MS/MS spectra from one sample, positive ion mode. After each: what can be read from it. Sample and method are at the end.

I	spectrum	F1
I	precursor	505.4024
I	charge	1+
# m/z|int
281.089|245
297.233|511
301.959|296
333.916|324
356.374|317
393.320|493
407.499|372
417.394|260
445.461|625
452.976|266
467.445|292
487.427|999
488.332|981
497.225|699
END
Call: Tentative composition C30H53N2O4+. This scan alone may not settle the call. Some main peaks are unassigned, so the spectrum may be mixed. tR 934 s.

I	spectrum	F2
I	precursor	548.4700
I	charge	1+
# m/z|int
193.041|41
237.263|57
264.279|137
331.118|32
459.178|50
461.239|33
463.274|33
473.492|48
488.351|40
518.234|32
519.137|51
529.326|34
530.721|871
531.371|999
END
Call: Tentative composition C34H62NO4+. This scan alone may not settle the call. Some main peaks are unassigned, so the spectrum may be mixed. tR 935 s.

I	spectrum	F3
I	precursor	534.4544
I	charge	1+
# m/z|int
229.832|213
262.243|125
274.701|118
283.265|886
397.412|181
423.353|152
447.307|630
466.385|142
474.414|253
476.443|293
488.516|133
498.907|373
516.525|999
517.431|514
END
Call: Tentative composition C33H60NO4+. Some main peaks are unassigned, so the spectrum may be mixed. tR 938 s.

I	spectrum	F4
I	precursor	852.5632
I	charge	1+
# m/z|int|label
264.936|24|
282.973|999|
283.802|11|
448.374|12|
569.770|26|
570.550|318|C35H72NO4+
581.255|13|
591.548|20|
592.527|326|
610.485|74|C32H69NO7P+
793.487|16|
834.554|11|
END
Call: Tentative composition C43H83NO13P+. This scan alone may not settle the call. (p = 0.69). tR 940 s.

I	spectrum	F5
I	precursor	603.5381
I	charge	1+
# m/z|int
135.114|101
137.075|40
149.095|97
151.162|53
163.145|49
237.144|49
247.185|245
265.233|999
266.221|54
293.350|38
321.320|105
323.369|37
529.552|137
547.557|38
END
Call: Ion formula C39H71O4+; adduct and structure open. This scan alone may not settle the call. Some main peaks are unassigned, so the spectrum may be mixed. tR 941 s.

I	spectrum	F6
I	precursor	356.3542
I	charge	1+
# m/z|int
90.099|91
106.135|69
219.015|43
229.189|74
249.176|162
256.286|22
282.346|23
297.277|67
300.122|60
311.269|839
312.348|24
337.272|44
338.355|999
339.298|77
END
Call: Tentative composition C22H46NO2+. Some main peaks are unassigned, so the spectrum may be mixed. tR 942 s.

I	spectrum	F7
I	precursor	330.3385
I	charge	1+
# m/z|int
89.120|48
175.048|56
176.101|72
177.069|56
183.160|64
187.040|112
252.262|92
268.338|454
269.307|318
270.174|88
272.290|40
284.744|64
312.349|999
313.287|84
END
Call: Tentative composition C20H44NO2+. Some main peaks are unassigned, so the spectrum may be mixed. tR 942 s.

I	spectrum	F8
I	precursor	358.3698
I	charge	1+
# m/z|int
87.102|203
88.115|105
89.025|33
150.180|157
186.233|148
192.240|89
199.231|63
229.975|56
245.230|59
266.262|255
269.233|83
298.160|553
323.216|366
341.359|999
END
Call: Tentative composition C22H48NO2+. Some main peaks are unassigned, so the spectrum may be mixed. tR 947 s.

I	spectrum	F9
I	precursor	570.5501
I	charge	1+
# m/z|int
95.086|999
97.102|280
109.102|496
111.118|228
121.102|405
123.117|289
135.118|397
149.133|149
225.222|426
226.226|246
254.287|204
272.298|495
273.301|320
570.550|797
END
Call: Low-mass fragments fit 149.133 C11H17+, 135.118 C10H15+, 123.117 C9H15+, 121.102 C9H13+, 111.118 C8H15+, 109.102 C8H13+, 97.102 C7H13+, 95.086 C7H11+. tR 956 s.

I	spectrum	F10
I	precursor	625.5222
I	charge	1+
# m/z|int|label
91.055|308|C7H7+
93.070|271|C7H9+
95.086|580|C7H11+
97.102|184|C7H13+
105.070|203|C8H9+
109.102|274|C8H13+
117.070|214|C9H9+
119.086|237|C9H11+
131.086|298|C10H11+
133.102|170|C10H13+
145.102|181|C11H13+
201.165|156|C15H21+
341.307|999|C21H41O3+
625.522|587|precursor
END
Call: Tentative composition C41H69O4+. tR 957 s.

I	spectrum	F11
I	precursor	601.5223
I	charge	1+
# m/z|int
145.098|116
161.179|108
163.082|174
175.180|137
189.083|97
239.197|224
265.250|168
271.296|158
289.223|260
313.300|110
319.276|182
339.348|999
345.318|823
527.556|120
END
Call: Ion formula C39H69O4+; adduct and structure open. This scan alone may not settle the call. tR 959 s.

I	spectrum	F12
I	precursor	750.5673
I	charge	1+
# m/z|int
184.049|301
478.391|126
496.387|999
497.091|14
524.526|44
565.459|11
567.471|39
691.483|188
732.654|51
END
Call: Tentative composition C40H81NO9P+. This scan alone may not settle the call. tR 960 s.

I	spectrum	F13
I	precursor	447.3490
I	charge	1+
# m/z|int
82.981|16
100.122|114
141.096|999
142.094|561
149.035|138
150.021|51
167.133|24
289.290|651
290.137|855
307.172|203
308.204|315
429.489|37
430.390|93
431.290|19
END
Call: Tentative composition C28H47O4+. Some main peaks are unassigned, so the spectrum may be mixed. tR 962 s.

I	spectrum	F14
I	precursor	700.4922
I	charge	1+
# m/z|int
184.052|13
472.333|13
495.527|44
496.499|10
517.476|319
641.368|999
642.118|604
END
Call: Tentative composition C36H72NNaO8P+. Some main peaks are unassigned, so the spectrum may be mixed. tR 964 s.

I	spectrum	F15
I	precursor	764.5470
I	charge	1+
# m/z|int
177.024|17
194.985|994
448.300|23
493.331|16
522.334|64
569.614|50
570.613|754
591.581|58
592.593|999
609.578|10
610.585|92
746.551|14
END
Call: Tentative composition C40H79NO10P+. This scan alone may not settle the call. tR 977 s.

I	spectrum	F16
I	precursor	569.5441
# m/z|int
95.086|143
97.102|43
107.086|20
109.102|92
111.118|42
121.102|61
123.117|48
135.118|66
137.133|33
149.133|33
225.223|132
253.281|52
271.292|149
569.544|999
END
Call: Low-mass fragments fit 149.133 C11H17+, 137.133 C10H17+, 135.118 C10H15+, 123.117 C9H15+, 121.102 C9H13+, 111.118 C8H15+, 109.102 C8H13+, 107.086 C8H11+, 97.102 C7H13+, 95.086 C7H11+. tR 977 s.

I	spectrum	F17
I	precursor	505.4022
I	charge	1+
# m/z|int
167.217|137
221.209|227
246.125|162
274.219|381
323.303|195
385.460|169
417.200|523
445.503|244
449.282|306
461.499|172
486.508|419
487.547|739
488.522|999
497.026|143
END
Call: Tentative composition C30H53N2O4+. This scan alone may not settle the call. Some main peaks are unassigned, so the spectrum may be mixed. tR 980 s.

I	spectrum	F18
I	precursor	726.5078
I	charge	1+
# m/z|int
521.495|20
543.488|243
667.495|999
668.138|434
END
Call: Likely formula C38H74NO8P ([M+Na]+, ion C38H74NNaO8P+). Class: Glycerophospholipids. This scan alone may not settle the call. (p = 0.81). tR 981 s.

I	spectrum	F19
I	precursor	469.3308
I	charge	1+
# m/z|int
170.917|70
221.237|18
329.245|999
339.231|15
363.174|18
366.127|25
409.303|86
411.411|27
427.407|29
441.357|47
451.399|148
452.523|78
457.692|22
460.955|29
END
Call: Tentative composition C28H46NaO4+. This scan alone may not settle the call. tR 983 s.

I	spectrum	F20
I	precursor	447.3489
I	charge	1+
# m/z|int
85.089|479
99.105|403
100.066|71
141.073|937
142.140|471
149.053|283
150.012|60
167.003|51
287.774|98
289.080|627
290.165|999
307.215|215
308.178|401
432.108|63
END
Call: Ion formula C28H47O4+; adduct and structure open. This scan alone may not settle the call. Some main peaks are unassigned, so the spectrum may be mixed. tR 985 s.

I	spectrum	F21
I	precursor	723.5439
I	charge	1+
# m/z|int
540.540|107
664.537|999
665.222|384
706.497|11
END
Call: Ion formula C39H77N2NaO6P+; adduct and structure open. This scan alone may not settle the call. tR 990 s.

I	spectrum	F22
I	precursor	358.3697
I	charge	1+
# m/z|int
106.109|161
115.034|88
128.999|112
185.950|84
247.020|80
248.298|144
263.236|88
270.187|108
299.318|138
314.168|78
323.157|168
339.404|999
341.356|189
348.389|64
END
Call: Tentative composition C22H48NO2+. Some main peaks are unassigned, so the spectrum may be mixed. tR 993 s.

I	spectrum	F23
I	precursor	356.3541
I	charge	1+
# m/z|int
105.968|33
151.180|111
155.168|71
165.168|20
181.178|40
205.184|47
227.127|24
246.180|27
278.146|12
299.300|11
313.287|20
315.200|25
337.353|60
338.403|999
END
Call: Tentative composition C22H46NO2+. Some main peaks are unassigned, so the spectrum may be mixed. tR 998 s.

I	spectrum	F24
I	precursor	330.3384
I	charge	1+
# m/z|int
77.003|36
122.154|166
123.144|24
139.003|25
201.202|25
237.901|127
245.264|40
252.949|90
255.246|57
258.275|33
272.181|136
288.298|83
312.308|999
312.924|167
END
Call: Tentative composition C20H44NO2+. Some main peaks are unassigned, so the spectrum may be mixed. tR 1000 s.

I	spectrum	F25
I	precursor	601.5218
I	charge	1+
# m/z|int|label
93.070|480|C7H9+
95.086|638|C7H11+
97.102|205|C7H13+
107.086|295|C8H11+
109.102|369|C8H13+
119.086|144|C9H11+
121.102|348|C9H13+
123.117|229|C9H15+
135.118|229|C10H15+
205.196|188|C15H25+
239.238|136|C16H31O+
313.275|999|C19H37O3+
341.306|509|C21H41O3+
601.522|771|precursor
END
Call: Tentative composition C39H69O4+. tR 1004 s.

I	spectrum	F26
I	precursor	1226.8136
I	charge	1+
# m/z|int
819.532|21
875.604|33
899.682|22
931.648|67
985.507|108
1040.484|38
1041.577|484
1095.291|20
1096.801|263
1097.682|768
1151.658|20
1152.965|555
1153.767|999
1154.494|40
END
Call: Tentative composition C61H109N11NaO13+. tR 1006 s.

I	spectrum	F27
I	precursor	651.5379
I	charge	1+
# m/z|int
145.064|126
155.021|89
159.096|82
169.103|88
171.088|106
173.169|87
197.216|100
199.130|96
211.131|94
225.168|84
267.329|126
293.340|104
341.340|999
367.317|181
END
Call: Tentative composition C43H71O4+. This scan alone may not settle the call. tR 1009 s.

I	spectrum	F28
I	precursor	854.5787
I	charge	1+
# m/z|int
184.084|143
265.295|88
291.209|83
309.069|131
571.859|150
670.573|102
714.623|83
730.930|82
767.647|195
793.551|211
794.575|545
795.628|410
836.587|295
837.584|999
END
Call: Tentative composition C43H85NO13P+. This scan alone may not settle the call. tR 1011 s.

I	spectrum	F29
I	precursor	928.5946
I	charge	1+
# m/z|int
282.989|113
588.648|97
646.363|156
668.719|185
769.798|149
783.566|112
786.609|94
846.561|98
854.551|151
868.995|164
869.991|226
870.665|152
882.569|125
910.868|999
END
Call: Tentative composition C49H87NO13P+. Some main peaks are unassigned, so the spectrum may be mixed. tR 1011 s.

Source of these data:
Organism: Homo sapiens
Instrument: LTQ Orbitrap Velos
Time: 48 h
Treatment: viral protein NSP5 plasmid
Strain: HEK293T
Material: cells
Study: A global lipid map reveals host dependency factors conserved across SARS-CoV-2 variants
